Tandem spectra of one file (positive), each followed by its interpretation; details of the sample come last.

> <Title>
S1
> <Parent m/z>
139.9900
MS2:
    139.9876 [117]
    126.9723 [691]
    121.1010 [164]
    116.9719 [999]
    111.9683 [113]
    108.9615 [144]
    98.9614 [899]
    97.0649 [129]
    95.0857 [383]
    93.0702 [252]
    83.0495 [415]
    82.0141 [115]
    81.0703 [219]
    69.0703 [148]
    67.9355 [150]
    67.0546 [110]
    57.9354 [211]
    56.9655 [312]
Unknown. Retention time: 14.9 min.

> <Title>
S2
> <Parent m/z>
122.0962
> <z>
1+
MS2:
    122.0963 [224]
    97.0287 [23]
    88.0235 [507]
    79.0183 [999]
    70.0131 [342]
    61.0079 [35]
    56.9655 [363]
Composition C8H12N+; not identified further. A better scan would help confirm this. Much of the strong signal is not assigned to this ion. Retention time: 14.9 min.

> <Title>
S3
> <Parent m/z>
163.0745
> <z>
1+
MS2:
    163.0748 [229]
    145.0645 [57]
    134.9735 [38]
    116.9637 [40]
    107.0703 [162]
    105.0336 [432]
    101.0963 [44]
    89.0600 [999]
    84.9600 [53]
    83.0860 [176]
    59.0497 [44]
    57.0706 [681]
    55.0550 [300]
Composition C10H11O2+; not identified further. Possibly formed in the source. Retention time: 14.9 min.

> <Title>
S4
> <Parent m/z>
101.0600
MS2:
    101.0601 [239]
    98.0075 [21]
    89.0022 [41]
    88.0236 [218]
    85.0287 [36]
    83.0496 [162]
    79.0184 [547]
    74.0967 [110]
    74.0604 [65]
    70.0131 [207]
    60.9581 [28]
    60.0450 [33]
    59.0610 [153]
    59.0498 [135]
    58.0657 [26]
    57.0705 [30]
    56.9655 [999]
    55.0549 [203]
Ion C5H9O2+, likely [M+H]+ of C5H8O2; structure open. Much of the strong signal is not assigned to this ion. Retention time: 14.8 min.

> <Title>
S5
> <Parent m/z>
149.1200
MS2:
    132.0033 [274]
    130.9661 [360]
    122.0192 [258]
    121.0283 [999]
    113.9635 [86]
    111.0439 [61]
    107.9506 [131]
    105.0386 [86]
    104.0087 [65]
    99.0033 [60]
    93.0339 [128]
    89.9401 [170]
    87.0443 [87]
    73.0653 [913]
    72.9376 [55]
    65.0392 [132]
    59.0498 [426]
No confident match or formula. Retention time: 14.9 min.

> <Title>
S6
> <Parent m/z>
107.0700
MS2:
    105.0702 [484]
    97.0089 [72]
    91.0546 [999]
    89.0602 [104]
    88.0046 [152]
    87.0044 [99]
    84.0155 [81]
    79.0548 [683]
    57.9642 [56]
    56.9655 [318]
Ion formula probably C4H11O3+. Much of the strong signal is not assigned to this ion. Retention time: 14.9 min.

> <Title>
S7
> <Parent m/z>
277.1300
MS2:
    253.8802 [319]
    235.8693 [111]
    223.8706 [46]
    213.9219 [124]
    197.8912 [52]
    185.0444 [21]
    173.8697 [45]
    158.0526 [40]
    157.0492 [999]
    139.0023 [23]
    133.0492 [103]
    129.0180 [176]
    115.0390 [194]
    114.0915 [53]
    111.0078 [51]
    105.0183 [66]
Low-mass fragments fit 115.0390 C5H7O3+, 114.0915 C6H12NO+, 105.0183 C3H5O4+. Retention time: 14.9 min.

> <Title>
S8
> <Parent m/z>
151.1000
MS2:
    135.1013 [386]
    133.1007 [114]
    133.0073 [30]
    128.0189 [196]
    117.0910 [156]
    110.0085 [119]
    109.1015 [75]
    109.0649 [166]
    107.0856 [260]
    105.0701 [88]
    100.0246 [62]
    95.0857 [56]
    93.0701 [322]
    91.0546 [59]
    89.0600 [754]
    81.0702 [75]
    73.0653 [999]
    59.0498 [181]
Low-mass fragments fit 109.1015 C8H13+, 109.0649 C7H9O+, 107.0856 C8H11+, 105.0701 C8H9+, 95.0857 C7H11+, 93.0701 C7H9+, 91.0546 C7H7+, 81.0702 C6H9+. Retention time: 14.9 min.

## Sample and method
Organisms in the study include: Bacteria, Fungi
Acquired on: Q Exactive Plus
Study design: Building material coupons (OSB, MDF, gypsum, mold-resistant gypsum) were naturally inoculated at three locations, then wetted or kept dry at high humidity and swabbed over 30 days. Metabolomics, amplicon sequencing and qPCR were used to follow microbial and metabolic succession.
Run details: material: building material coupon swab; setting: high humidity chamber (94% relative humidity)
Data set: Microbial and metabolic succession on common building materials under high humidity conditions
